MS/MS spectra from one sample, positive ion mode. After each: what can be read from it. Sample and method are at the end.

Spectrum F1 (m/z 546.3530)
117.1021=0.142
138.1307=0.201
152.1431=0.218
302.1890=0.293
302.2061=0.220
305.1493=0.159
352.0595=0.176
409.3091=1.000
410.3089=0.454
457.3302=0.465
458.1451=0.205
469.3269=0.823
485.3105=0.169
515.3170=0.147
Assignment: Low-mass fragments fit 152.1431 C10H18N+, 117.1021 C5H13N2O+. Elutes at 4.6 min.

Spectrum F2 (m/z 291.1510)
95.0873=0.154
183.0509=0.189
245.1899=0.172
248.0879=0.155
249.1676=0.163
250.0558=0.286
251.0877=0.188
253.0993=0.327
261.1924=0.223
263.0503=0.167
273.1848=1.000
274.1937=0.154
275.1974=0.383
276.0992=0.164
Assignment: Not annotated. Elutes at 4.6 min.

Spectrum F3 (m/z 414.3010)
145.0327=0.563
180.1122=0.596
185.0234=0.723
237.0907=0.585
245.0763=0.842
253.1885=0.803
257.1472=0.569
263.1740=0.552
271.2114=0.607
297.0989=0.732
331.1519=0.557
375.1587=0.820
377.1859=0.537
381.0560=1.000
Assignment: Ion formula probably C26H40NO3+. A better scan would help confirm this. Much of the strong signal is not assigned to this ion. Elutes at 4.6 min.

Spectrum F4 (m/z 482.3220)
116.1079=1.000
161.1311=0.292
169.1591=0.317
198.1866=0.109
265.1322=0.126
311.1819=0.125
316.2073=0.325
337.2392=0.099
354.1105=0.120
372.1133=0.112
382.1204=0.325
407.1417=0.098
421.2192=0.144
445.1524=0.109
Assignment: Low-mass fragments fit 169.1591 C11H21O+, 116.1079 C6H14NO+. Elutes at 4.6 min.

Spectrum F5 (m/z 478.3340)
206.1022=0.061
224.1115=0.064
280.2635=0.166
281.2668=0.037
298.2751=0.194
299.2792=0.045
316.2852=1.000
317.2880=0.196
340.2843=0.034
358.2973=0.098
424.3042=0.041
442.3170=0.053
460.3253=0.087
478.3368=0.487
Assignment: Candidate ion formulas, none certain: C28H48NO3S+ (67% of fragment height). Elutes at 4.6 min.

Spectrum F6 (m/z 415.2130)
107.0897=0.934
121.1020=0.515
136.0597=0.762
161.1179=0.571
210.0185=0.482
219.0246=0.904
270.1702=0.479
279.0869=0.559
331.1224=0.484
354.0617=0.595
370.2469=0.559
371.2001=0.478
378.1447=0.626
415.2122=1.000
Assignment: Ion formula probably C24H31O6+. A better scan would help confirm this. Much of the strong signal is not assigned to this ion. Elutes at 4.7 min.

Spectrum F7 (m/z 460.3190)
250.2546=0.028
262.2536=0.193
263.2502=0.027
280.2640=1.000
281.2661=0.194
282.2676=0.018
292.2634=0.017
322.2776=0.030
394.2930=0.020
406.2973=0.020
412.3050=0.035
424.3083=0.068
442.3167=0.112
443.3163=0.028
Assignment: Candidate ion formulas, none certain: C24H47NO5P+ (61% of fragment height). Elutes at 4.7 min.

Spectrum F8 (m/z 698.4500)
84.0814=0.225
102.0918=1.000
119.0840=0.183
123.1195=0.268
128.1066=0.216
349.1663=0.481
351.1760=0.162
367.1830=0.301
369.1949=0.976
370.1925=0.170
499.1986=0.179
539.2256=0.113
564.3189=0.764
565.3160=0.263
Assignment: Low-mass fragments fit 102.0918 C5H12NO+, 84.0814 C5H10N+. Elutes at 4.7 min.

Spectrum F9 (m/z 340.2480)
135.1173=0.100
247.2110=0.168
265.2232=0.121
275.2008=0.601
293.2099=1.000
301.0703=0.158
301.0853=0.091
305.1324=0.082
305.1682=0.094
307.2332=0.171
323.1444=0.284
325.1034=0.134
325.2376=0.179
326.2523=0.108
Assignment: Ion formula probably C19H34NO4+. Elutes at 4.8 min.

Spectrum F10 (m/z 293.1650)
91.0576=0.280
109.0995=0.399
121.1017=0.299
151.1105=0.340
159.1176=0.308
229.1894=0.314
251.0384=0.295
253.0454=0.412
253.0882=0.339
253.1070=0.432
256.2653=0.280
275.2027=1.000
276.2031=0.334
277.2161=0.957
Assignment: Low-mass fragments fit 159.1176 C12H15+, 121.1017 C9H13+. Elutes at 4.8 min.

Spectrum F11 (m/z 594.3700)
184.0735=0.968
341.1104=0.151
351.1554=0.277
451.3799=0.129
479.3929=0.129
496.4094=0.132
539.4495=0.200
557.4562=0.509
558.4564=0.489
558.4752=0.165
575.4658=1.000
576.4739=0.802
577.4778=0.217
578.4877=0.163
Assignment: No annotation. Elutes at 4.8 min.

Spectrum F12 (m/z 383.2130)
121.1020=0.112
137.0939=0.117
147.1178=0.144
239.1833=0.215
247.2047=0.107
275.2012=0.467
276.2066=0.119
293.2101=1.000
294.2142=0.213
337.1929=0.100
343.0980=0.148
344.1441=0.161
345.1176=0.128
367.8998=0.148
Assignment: Low-mass fragments fit 147.1178 C11H15+, 121.1020 C9H13+. Elutes at 4.9 min.

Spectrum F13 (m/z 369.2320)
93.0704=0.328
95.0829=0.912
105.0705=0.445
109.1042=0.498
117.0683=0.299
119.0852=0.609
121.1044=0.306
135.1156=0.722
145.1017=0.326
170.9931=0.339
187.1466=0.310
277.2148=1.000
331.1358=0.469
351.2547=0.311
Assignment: Low-mass fragments fit 145.1017 C11H13+, 119.0852 C9H11+, 105.0705 C8H9+, 93.0704 C7H9+. Elutes at 4.9 min.

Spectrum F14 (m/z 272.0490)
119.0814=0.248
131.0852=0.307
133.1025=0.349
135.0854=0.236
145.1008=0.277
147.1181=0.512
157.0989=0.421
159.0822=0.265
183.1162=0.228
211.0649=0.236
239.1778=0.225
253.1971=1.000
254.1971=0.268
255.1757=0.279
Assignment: Unknown. Elutes at 4.9 min.

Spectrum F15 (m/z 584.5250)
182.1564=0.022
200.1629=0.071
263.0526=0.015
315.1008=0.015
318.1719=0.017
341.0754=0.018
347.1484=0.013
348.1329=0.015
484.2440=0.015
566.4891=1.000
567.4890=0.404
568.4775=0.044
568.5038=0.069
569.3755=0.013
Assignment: Ion formula probably C35H70NO5+. Estimated probability 0.57. Elutes at 4.9 min.

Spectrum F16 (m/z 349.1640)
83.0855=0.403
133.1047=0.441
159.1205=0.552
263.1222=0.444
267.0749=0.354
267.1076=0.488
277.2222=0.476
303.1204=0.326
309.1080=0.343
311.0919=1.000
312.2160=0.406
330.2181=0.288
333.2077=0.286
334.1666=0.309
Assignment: Low-mass fragments fit 83.0855 C6H11+. Elutes at 5.0 min.

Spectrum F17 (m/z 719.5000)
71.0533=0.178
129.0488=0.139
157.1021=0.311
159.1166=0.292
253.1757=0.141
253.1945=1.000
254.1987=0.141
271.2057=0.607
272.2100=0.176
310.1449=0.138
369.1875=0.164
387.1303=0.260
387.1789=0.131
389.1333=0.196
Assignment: Low-mass fragments fit 159.1166 C12H15+, 157.1021 C12H13+. Elutes at 5.0 min.

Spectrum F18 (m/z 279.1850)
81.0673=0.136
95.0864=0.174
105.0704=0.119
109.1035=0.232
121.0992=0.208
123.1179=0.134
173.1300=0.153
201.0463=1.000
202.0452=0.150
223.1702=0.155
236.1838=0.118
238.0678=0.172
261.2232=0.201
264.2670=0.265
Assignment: Low-mass fragments fit 105.0704 C8H9+, 95.0864 C7H11+. Elutes at 5.1 min.

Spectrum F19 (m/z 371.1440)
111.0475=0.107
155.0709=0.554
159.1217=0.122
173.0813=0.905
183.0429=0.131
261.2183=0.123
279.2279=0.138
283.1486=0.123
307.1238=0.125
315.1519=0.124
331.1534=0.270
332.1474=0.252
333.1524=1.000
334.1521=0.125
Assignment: Low-mass fragments fit 155.0709 C8H11O3+. Elutes at 5.1 min.

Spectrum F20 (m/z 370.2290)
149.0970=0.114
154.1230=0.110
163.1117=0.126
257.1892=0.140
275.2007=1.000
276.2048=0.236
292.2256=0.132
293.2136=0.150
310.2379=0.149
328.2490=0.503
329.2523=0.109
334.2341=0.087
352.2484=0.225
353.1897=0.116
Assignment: Low-mass fragments fit 154.1230 C9H16NO+, 149.0970 C10H13O+. Elutes at 5.1 min.

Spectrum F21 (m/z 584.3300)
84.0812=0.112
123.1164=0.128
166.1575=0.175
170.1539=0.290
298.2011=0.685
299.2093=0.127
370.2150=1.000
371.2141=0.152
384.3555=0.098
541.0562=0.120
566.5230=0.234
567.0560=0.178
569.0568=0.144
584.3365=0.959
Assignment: Low-mass fragments fit 123.1164 C9H15+, 84.0812 C5H10N+. Elutes at 5.3 min.

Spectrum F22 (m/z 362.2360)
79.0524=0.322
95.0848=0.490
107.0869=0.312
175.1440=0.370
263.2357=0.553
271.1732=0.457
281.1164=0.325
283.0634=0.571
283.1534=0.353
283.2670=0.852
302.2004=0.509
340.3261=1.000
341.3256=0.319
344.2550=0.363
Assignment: Precursor loses C3H9NO2 to 271.1732. Elutes at 5.3 min.

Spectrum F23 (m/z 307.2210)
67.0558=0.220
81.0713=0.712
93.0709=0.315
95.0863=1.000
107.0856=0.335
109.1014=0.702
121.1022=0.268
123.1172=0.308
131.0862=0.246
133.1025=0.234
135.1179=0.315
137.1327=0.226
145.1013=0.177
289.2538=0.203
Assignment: Low-mass fragments fit 145.1013 C11H13+, 137.1327 C10H17+, 135.1179 C10H15+, 131.0862 C10H11+, 123.1172 C9H15+, 121.1022 C9H13+, 109.1014 C8H13+, 107.0856 C8H11+, 95.0863 C7H11+. Elutes at 5.3 min.

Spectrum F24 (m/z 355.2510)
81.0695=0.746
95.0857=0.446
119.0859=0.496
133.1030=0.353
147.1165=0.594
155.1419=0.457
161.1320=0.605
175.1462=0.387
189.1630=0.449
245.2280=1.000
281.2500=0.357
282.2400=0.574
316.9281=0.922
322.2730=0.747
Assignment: Precursor loses C2H2O3 to 281.2500. Low-mass fragments fit 147.1165 C11H15+, 119.0859 C9H11+, 95.0857 C7H11+, 81.0695 C6H9+. Elutes at 5.4 min.

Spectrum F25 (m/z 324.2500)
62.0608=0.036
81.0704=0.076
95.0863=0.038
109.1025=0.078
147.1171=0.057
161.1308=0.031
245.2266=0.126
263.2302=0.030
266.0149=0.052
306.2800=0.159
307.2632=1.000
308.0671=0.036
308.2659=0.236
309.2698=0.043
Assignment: Low-mass fragments fit 81.0704 C6H9+. Elutes at 5.4 min.

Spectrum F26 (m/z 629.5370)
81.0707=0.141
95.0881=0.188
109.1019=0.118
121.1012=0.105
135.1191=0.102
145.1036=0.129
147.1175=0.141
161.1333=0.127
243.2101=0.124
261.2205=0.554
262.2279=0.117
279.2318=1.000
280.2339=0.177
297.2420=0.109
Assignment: Low-mass fragments fit 161.1333 C12H17+, 147.1175 C11H15+, 121.1012 C9H13+, 109.1019 C8H13+, 81.0707 C6H9+. Elutes at 5.4 min.

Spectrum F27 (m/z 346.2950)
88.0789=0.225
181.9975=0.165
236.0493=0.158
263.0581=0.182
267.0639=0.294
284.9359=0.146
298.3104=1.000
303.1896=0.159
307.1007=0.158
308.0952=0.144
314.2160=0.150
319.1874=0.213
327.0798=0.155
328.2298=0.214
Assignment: Ion formula probably C19H40NO4+. A better scan would help confirm this. Elutes at 5.4 min.

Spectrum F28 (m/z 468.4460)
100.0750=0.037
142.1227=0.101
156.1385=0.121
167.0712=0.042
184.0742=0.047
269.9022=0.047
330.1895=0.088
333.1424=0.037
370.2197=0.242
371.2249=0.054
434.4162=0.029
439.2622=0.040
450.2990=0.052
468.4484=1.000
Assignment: Low-mass fragments fit 167.0712 C9H11O3+, 156.1385 C9H18NO+. Elutes at 5.5 min.

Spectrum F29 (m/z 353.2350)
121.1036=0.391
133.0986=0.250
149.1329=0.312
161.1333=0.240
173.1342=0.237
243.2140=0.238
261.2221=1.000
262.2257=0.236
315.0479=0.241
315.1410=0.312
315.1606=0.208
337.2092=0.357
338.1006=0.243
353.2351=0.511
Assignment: Low-mass fragments fit 161.1333 C12H17+, 149.1329 C11H17+. Elutes at 5.6 min.

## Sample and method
Organism: Lecanicillium psalliotae
Acquired on: Xevo TQ MS
Study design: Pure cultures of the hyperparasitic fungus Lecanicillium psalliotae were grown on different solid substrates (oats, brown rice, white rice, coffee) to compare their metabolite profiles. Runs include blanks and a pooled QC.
Medium: oats
Strain: H35
Title: L psaliote H35 pure compared on three substrates
MassIVE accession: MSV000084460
